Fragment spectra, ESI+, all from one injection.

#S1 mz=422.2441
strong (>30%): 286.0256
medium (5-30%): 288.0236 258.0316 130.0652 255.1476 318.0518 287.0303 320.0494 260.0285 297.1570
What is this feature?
Tentative composition C25H32N3O3+. This scan alone may not settle the call. Much of the strong signal is not assigned to this ion. RT = 414 s

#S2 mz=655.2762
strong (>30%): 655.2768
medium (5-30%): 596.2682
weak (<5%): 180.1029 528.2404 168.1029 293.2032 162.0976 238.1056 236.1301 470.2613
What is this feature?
By mass alone: 168.1029 C9H14NO2+. No formula scored well. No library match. RT = 418 s

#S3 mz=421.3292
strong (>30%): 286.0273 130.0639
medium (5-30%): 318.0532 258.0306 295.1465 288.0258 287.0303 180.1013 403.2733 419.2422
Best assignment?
No formula scored well. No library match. RT = 420 s

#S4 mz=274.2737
strong (>30%): 274.2740 [C16H36NO2+ (precursor)]
medium (5-30%): 256.2623 [C16H34NO+ (H2O lost)] 106.0867 [C4H12NO2+ (C12H24 lost)] 230.2498
weak (<5%): 257.2656 102.0899 212.2322 143.0515 143.0847 201.0529
Best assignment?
C16H36NO2+; most likely C16H35NO2 as [M+H]+. No structure assigned. RT = 421 s.
Ranked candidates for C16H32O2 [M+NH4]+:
Palmitic acid, CCCCCCCCCCCCCCCC(=O)O, p=0.10
none of these, p=0.90

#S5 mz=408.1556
strong (>30%): 263.0812 [C16H11N2O2+ (C6H11NO3 lost)]
medium (5-30%): 281.0920 [C16H13N2O3+ (C6H9NO2 lost)] 264.0840 309.0871 [C17H13N2O4+ (C5H9NO lost)] 291.0775 [C17H11N2O3+ (C5H11NO2 lost)] 256.1227 [C20H16+•] 206.0844 235.0842 282.0924
weak (<5%): 265.0868
What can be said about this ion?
C22H22N3O5+; most likely C22H21N3O5 as [M+H]+. No structure assigned. RT = 424 s.
Ranked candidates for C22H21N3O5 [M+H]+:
CC(C)C(NC(=O)c1cc2c([nH]c3ccccc32)c(-c2ccc(CO)o2)n1)C(=O)O (in silico), p=0.21
none of these, p=0.79

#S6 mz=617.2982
strong (>30%): 148.0757 [C9H10NO+] 166.0860 [C9H12NO2+]
medium (5-30%): 168.1001 [C7H12N4O+•] 149.0795 301.1511 [C12H21N4O5+] 180.0995 291.1707 [C16H23N2O3+] 273.1582 [C16H21N2O2+] 615.1863 299.1447 [C22H19O+]
What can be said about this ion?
Tentative composition C34H41N4O7+. RT = 426 s

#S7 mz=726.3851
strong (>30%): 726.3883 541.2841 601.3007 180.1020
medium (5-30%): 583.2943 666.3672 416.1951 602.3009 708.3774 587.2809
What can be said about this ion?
No formula scored well. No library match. RT = 431 s

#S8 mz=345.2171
strong (>30%): 285.1952 [C18H25N2O+ (C2H4O2 lost)] 284.2000 [C19H26NO+ (CH3NO2 lost)] 345.2187 [C20H29N2O3+ (precursor)] 146.0605 [C9H8NO+ (C11H21NO2 lost)]
medium (5-30%): 147.0547 [C8H7N2O+ (C12H22O2 lost)] 219.0748 [C11H11N2O3+ (C9H18 lost)] 206.0669 [C10H10N2O3+•] 161.0721 160.0635 [C9H8N2O+•] 172.0357
Which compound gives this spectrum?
C20H29N2O3+; most likely C20H28N2O3 as [M+H]+. No structure assigned. This scan alone may not settle the call. RT = 437 s

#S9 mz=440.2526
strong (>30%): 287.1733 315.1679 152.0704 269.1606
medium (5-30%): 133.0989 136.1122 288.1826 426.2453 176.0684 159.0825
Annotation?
By mass alone: 136.1122 C9H14N+. No formula scored well. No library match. RT = 441 s

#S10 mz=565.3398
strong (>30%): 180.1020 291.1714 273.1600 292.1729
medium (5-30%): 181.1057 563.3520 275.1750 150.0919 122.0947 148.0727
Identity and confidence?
By mass alone: 150.0919 C9H12NO+. No formula scored well. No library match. RT = 444 s

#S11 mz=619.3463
strong (>30%): 315.1675 202.0835 [C10H13NNaO2+] 327.1681
medium (5-30%): 316.1712 619.3451 [C33H48N4NaO6+ (precursor)] 148.0724 180.1012 [C10H14NO2+] 203.0879 328.1713
weak (<5%): 313.1520
Annotation?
[M+Na]+ of C33H48N4O6, probably Stercobilinogen, CCC1C(=O)NC(Cc2[nH]c(Cc3[nH]c(CC4NC(=O)C(C)C4CC)c(C)c3CCC(=O)O)c(CCC(=O)O)c2C)C1C. RT = 450 s.
Ranked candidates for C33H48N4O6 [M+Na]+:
Stercobilinogen, CCC1C(=O)NC(Cc2[nH]c(Cc3[nH]c(CC4NC(=O)C(C)C4CC)c(C)c3CCC(=O)O)c(CCC(=O)O)c2C)C1C, p=0.76
none of these, p=0.24

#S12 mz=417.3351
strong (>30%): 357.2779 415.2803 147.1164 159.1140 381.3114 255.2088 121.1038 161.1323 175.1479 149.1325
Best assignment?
The ion is C27H45O3+. Much of the strong signal is not assigned to this ion. RT = 463 s

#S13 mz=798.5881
strong (>30%): 391.2839 [C24H39O4+] 373.2732 [C24H37O3+] 413.2656 [C26H37O4+] 355.2616 [C24H35O2+]
medium (5-30%): 392.2861 374.2749 309.2559 [C23H33+] 356.2647 605.3977 337.2506 [C24H33O+]
What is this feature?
Tentatively 12-Ketolithocholic acid, CC(CCC(=O)O)C1CCC2C3CCC4CC(O)CCC4(C)C3CC(=O)C12C (C24H38O4, [2M+NH4]+). Class: Steroids and steroid derivatives. Another ion of the same compound would help confirm this. RT = 474 s

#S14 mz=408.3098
strong (>30%): 309.2574 [C23H33+ (CH9NO4 lost)] 355.2594
medium (5-30%): 145.0994 199.1500 327.2680 [C23H35O+ (CH7NO3 lost)] 310.2608 337.2515 [C24H33O+ (H9NO3 lost)] 215.1778 [C16H23+ (C8H19NO4 lost)] 373.2704 [C24H37O3+ (H2O + NH3 lost)] 133.1057
What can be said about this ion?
Tentatively 12-Ketolithocholic acid, CC(CCC(=O)O)C1CCC2C3CCC4CC(O)CCC4(C)C3CC(=O)C12C (C24H38O4, [M+NH4]+). Class: Steroids and steroid derivatives. RT = 477 s.
Ranked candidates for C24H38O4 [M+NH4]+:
12-Ketolithocholic acid, CC(CCC(=O)O)C1CCC2C3CCC4CC(O)CCC4(C)C3CC(=O)C12C, p=0.55
7beta-Hydroxy-12-oxo-5beta-cholan-24-oic Acid, CC(CCC(=O)O)C1CCC2C3C(O)CC4CCCCC4(C)C3CC(=O)C12C, p=0.07
3a,7k-chenodeoxy-cholic-acid, CC(CCC(=O)O)C1CCC2C3C(=O)CC4CC(O)CCC4(C)C3CCC12C, p=0.06
none of these, p=0.32

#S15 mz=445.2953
strong (>30%): 427.2849 [C27H39O4+ (H2O lost)] 325.2518 [C23H33O+ (C4H8O4 lost)] 409.2696 445.2903 [C27H41O5+ (precursor)] 227.1427 [C16H19O+] 413.3011 175.1122 [C12H15O+]
medium (5-30%): 287.2041 301.1739 149.0957 [C10H13O+]
Identity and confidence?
C27H41O5+; most likely C27H40O5 as [M+H]+. No structure assigned. RT = 481 s.
Ranked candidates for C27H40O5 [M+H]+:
CC1CCC2(OC1)OC1CC3C4=C(CC(=O)C3(C)C1C2C)C1(C)CC(O)C(O)CC1CC4, p=0.14
Kammogenin, CC1CCC2(OC1)OC1CC3C4CC=C5CC(O)C(O)CC5(C)C4CC(=O)C3(C)C1C2C, p=0.09
none of these, p=0.77

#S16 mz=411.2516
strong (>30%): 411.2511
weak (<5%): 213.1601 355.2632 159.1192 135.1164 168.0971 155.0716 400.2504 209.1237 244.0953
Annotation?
The ion is C24H36NaO4+. Another ion of the same compound would help confirm this. RT = 482 s

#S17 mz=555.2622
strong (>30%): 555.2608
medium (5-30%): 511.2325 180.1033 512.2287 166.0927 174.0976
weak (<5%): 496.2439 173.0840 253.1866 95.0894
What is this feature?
No formula scored well. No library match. RT = 492 s

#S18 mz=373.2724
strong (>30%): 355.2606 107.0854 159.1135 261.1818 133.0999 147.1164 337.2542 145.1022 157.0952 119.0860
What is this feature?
The ion is C24H37O3+. RT = 492 s

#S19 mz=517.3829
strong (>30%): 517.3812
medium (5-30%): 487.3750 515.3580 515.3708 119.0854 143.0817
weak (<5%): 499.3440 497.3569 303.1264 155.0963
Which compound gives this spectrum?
By mass alone: 119.0854 C9H11+. No formula scored well. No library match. RT = 493 s

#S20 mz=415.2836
strong (>30%): 415.2849 [C24H40NaO4+ (precursor)] 413.2671 357.2809 [C24H37O2+ (H3NaO2 lost)]
medium (5-30%): 119.0863 [C9H11+] 133.1023 135.1169 [C10H15+] 215.1782 161.1332 [C12H17+] 123.1185 171.1173 [C13H15+]
Which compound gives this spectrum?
Tentative composition C24H40NaO4+. Class: Steroids and steroid derivatives. RT = 506 s

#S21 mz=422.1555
strong (>30%): 270.1400 [C16H17FN3+ (C4H8O4S lost)] 422.1549 [C20H25FN3O4S+ (precursor)] 284.1557 [C17H19FN3+ (C3H6O4S lost)]
medium (5-30%): 271.1430 344.1787 [C19H23FN3O2+ (CH2O2S lost)] 342.1633 285.1581 256.1248 [C15H15FN3+ (C5H10O4S lost)] 242.1084 [C14H13FN3+ (C6H12O4S lost)] 201.0816 [C12H10FN2+]
Annotation?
Tentatively CC(C)c1nc(N(C)S(C)(=O)=O)nc(-c2ccc(F)cc2)c1C=CC1OCCO1 or a related isomer (C20H24FN3O4S, [M+H]+). RT = 509 s

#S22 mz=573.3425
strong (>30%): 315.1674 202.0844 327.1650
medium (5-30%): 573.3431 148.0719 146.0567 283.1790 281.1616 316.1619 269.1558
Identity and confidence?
No formula scored well. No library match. RT = 511 s

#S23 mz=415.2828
strong (>30%): 415.2817 [C24H40NaO4+ (precursor)] 413.2663 119.0860 [C9H11+] 397.3071 357.2758
medium (5-30%): 135.0808 [C9H11O+] 135.1172 [C10H15+] 107.0852 [C8H11+] 109.1008 [C8H13+] 133.0985
What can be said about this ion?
Tentative composition C24H40NaO4+. Class: Steroids and steroid derivatives. RT = 512 s

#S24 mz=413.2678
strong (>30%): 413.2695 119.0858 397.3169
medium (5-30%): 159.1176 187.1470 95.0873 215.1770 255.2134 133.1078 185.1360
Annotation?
Tentative composition C26H37O4+. RT = 517 s

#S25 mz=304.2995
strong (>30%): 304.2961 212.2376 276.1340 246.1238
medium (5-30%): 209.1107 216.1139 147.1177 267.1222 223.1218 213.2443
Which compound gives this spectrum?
By mass alone: 147.1177 C11H15+. No formula scored well. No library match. RT = 523 s

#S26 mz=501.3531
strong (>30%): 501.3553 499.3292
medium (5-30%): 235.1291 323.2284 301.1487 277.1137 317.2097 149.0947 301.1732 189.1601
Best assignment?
No formula scored well. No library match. RT = 525 s

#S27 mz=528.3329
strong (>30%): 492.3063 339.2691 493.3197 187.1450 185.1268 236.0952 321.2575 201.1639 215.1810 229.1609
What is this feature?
The ion is C31H46NO6+. This scan alone may not settle the call. RT = 529 s

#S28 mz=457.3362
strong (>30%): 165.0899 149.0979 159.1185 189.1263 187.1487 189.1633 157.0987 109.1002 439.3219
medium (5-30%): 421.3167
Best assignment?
Neutral losses: 2 H2O to 421.3167. No formula scored well. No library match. RT = 541 s

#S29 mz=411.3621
strong (>30%): 149.0947 [C10H13O+] 189.1279 [C13H17O+]
medium (5-30%): 175.1083 143.0850 [C11H11+] 203.1416 [C14H19O+] 174.1064 176.1147 204.1537 185.1317 [C14H17+] 121.0992
What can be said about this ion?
Tentative composition C29H47O+. RT = 544 s.
Ranked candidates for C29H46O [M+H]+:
Stigmasta-4,6-dien-3-one, CCC(CCC(C)C1CCC2C3C=CC4=CC(=O)CCC4(C)C3CCC12C)C(C)C, p=0.07
CC(C)=CCCC(C)CCCC(C)=CCCC1(C)CCc2cc(C)c(C)c(C)c2O1, p=0.04
none of these, p=0.89

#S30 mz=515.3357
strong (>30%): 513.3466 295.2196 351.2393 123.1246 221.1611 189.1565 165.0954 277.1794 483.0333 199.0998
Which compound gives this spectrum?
Tentative composition C31H47O6+. This scan alone may not settle the call. Much of the strong signal is not assigned to this ion. RT = 549 s

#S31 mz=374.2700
strong (>30%): 123.0444 [C7H7O2+] 374.2696 [C23H36NO3+ (precursor)]
medium (5-30%): 163.0753 [C10H11O2+] 124.0454 301.1736 149.0576 177.0920 [C11H13O2+ (C12H23NO lost)] 149.0956 [C10H13O+] 107.0823 213.1564
Identity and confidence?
Tentative composition C23H36NO3+. RT = 557 s

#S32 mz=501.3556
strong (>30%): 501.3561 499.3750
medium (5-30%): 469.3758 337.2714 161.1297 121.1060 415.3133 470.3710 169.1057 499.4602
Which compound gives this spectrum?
No formula scored well. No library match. RT = 558 s

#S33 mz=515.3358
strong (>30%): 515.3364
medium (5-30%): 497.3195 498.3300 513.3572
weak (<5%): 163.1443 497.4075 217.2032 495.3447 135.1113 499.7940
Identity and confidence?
Tentative composition C31H47O6+. This scan alone may not settle the call. RT = 560 s

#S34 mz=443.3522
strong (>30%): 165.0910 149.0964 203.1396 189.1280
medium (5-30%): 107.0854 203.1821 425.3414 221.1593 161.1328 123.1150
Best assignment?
The ion is C29H47O3+. RT = 560 s

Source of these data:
Sample origin: Homo sapiens
Mass spectrometer: maXis
Study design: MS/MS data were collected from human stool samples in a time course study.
Method: maXis instrument, MS/MS
Material: stool
Data set: Human Stool Study from Human Stool
Keywords: Human, Time Course, Stool
